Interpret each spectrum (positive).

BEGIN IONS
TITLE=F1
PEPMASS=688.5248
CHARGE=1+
311.3170 1
325.3497 28
339.3784 11
350.3354 33
364.3219 100 C23H42NO2+
376.3332 2
378.3203 5
390.3491 1
670.6616 16
END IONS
Likely formula C38H74NO7P ([M+H]+, ion C38H75NO7P+). This scan alone may not settle the call. Confidence 0.93. Retention time: 3375 s.

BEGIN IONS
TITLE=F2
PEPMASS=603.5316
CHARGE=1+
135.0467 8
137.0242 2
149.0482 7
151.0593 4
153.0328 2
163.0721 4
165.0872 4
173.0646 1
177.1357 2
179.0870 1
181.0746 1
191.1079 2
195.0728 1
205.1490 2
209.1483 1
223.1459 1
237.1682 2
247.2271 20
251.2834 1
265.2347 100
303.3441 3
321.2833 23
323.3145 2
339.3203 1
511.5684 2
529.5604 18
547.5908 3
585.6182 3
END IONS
The ion is C39H71O4+. This scan alone may not settle the call. Much of the strong signal is not assigned to this ion. Retention time: 3376 s.

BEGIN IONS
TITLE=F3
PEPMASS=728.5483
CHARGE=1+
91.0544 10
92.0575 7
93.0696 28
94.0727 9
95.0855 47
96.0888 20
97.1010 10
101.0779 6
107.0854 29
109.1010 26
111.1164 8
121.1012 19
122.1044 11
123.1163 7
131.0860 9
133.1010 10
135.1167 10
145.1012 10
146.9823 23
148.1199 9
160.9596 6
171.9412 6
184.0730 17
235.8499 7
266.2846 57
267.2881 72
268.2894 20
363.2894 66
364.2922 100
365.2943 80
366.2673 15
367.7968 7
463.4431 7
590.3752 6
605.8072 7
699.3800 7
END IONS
Low-mass fragments fit 145.1012 C11H13+, 135.1167 C10H15+, 133.1010 C10H13+, 131.0860 C10H11+, 123.1163 C9H15+, 121.1012 C9H13+, 111.1164 C8H15+, 109.1010 C8H13+, 107.0854 C8H11+, 97.1010 C7H13+, 95.0855 C7H11+, 93.0696 C7H9+, 91.0544 C7H7+. No confident formula. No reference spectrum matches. Retention time: 3385 s.

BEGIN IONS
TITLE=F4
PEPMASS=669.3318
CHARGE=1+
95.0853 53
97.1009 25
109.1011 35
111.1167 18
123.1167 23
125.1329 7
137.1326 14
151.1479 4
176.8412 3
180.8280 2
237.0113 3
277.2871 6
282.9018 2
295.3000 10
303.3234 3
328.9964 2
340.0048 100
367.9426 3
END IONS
Low-mass fragments fit 137.1326 C10H17+, 125.1329 C9H17+, 123.1167 C9H15+, 111.1167 C8H15+, 109.1011 C8H13+, 97.1009 C7H13+, 95.0853 C7H11+. No confident formula. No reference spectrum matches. Retention time: 3387 s.

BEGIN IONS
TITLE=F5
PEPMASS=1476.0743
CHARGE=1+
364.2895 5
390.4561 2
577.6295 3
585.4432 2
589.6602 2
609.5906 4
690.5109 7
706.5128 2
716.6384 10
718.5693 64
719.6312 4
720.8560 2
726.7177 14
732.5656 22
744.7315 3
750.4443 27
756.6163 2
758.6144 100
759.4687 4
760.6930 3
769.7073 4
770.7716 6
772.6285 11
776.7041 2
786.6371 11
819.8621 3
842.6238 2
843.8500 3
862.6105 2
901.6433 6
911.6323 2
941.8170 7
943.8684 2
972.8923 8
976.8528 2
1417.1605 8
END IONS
Ion formula probably C84H153N2O14P2+. Another ion of the same compound would help confirm this. Much of the strong signal is not assigned to this ion. Retention time: 3393 s.

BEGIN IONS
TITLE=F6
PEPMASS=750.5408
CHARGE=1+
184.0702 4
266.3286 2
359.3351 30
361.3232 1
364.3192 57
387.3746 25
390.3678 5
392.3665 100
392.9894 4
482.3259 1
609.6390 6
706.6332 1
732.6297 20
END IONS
The ion is C43H77NO7P+. This scan alone may not settle the call. Confidence 0.98. Retention time: 3394 s.

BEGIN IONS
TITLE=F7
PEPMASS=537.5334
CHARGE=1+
281.2959 29 C18H37N2+
282.2794 100 C18H36NO+
299.3061 51 C18H39N2O+
537.5363 3 C34H69N2O2+ (precursor)
END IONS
Likely N-[2-(hexadecanoylamino)ethyl]hexadecanamide, CCCCCCCCCCCCCCCC(=O)NCCNC(=O)CCCCCCCCCCCCCCC or a close isomer (C34H68N2O2, [M+H]+). Confidence 0.73. Retention time: 3437 s.
Structure candidates for C34H68N2O2 [M+H]+, most likely first: N-[2-(hexadecanoylamino)ethyl]hexadecanamide, CCCCCCCCCCCCCCCC(=O)NCCNC(=O)CCCCCCCCCCCCCCC 73% | 2-hexyl-N-[2-(2-hexyldecanoylamino)ethyl]decanamide, CCCCCCCCC(CCCCCC)C(=O)NCCNC(=O)C(CCCCCC)CCCCCCCC 4% | none of these 23%

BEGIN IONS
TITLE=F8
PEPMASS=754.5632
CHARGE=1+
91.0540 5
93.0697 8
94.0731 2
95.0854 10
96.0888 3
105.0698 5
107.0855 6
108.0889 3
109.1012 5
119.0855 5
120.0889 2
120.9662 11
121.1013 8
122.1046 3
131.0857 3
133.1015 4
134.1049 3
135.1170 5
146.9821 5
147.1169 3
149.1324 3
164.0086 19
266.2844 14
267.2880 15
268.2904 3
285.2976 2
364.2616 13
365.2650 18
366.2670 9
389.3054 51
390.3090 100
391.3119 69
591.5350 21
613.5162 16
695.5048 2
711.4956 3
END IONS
Low-mass fragments fit 135.1170 C10H15+, 121.1013 C9H13+, 119.0855 C9H11+, 109.1012 C8H13+, 107.0855 C8H11+, 105.0698 C8H9+, 95.0854 C7H11+, 93.0697 C7H9+, 91.0540 C7H7+. No confident formula. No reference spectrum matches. Retention time: 3440 s.

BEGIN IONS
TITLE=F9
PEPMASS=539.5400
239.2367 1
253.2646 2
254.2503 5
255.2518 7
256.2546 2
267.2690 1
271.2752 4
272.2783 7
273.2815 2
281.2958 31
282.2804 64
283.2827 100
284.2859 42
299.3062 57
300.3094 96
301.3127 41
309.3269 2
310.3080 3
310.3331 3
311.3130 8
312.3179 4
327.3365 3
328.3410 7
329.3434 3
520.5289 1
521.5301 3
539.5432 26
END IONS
Ion formula probably C34H69N2O2+. The selected precursor is its M+2 isotope peak. Retention time: 3446 s.

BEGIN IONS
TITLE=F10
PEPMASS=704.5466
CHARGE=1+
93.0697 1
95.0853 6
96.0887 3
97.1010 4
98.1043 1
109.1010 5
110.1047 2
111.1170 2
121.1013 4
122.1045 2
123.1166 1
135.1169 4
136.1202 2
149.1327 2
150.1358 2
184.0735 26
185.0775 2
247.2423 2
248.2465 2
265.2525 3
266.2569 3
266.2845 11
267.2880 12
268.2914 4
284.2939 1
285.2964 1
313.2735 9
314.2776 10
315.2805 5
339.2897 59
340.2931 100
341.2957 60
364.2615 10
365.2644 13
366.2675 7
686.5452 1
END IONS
Ion formula probably C39H77NO7P+. The selected precursor is its M+2 isotope peak. Confidence 0.65. Retention time: 3450 s.

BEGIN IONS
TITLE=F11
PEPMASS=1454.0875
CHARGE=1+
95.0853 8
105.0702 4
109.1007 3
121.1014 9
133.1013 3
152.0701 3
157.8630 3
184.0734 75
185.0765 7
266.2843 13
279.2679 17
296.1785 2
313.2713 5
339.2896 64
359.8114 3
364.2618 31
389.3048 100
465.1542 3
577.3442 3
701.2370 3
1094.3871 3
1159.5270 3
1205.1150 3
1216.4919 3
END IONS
Low-mass fragments fit 121.1014 C9H13+, 95.0853 C7H11+. No confident formula. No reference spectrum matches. Retention time: 3451 s.

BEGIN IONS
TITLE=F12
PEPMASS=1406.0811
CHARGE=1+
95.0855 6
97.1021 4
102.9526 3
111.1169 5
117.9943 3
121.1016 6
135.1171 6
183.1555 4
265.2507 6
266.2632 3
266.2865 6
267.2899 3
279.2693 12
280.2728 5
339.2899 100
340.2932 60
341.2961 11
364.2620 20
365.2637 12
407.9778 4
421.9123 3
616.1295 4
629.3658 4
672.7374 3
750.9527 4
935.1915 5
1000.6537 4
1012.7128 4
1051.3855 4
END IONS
Low-mass fragments fit 135.1171 C10H15+, 121.1016 C9H13+, 95.0855 C7H11+. No confident formula. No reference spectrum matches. Retention time: 3456 s.

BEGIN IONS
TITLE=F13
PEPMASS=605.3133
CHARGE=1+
121.1017 4
147.0214 3
147.1176 6 C11H15+
159.0215 4
159.0813 15 C11H11O+
193.0423 8
197.1336 4
205.0424 3
213.1651 11
215.0848 4
215.1442 26 C15H19O+
216.1474 4
223.0531 34 C11H12O3P+
224.0563 4
225.0687 5 C11H14O3P+
241.0638 11
243.1756 10 C17H23O+
271.2072 54
272.2105 11
279.1155 100 C15H20O3P+
280.1188 16
281.1320 3
297.1264 18
298.1298 3
305.0352 3
335.1790 31
336.1823 7
343.0876 12 C15H21O5P2+
353.1895 3
361.0982 8 C15H23O6P2+
399.1507 4
417.1610 5 C19H31O6P2+ (piece *OP1OCC2(CO1)COP(Oc1ccc(C(C)(C)C)cc1C(C)(C)C)OC2)
437.1297 4
493.1927 7 C25H35O6P2+
549.2556 3
605.3186 28 C33H51O6P2+ (precursor)
END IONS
Likely Bis (2,4-di-tert-butylphenyl) pentaerythritol diphosphite, CC(C)(C)c1ccc(OP2OCC3(CO2)COP(Oc2ccc(C(C)(C)C)cc2C(C)(C)C)OC3)c(C(C)(C)C)c1 (C33H50O6P2, [M+H]+). Confidence 0.76. Retention time: 3470 s.
Structure candidates for C33H50O6P2 [M+H]+, most likely first: Bis (2,4-di-tert-butylphenyl) pentaerythritol diphosphite, CC(C)(C)c1ccc(OP2OCC3(CO2)COP(Oc2ccc(C(C)(C)C)cc2C(C)(C)C)OC3)c(C(C)(C)C)c1 76% | none of these 24%

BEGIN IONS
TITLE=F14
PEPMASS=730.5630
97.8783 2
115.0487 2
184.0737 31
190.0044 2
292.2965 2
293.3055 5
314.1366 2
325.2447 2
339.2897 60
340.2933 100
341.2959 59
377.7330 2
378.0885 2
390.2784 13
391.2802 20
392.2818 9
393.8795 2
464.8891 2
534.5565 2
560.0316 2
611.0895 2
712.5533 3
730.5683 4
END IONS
Ion formula probably C41H79NO7P+. The selected precursor is its M+2 isotope peak. Confidence 0.71. Retention time: 3472 s.

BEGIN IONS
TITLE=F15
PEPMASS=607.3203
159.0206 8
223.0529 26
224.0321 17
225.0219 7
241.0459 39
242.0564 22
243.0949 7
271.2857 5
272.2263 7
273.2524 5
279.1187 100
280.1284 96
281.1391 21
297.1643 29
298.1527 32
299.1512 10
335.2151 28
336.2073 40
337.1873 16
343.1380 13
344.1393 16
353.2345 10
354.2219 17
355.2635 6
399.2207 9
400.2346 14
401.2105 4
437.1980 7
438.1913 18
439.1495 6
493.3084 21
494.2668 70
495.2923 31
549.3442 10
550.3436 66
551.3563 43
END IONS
Ion formula probably C33H51O6P2+. The selected precursor is its M+2 isotope peak. Retention time: 3473 s.

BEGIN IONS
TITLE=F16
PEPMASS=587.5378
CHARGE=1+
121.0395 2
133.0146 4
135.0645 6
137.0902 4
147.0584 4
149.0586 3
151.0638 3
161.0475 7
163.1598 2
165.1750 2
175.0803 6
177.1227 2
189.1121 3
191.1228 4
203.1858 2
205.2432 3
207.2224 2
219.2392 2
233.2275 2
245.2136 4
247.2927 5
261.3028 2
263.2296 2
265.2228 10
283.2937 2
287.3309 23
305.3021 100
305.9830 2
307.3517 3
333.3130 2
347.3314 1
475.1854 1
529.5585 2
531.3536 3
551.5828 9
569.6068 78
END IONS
Ion formula probably C39H71O3+. This scan alone may not settle the call. Much of the strong signal is not assigned to this ion. Retention time: 3474 s.

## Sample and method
Organism or sample type: Homo sapiens
Acquired on: LTQ Orbitrap Velos
Preparation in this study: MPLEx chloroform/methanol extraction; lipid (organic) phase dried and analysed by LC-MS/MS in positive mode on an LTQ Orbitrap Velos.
Time: 12 hours
Treatment: MERS-CoV delta4b mutant infection
Method: lipidomics, positive mode
Material: Calu-3 2B4 cells
Dataset: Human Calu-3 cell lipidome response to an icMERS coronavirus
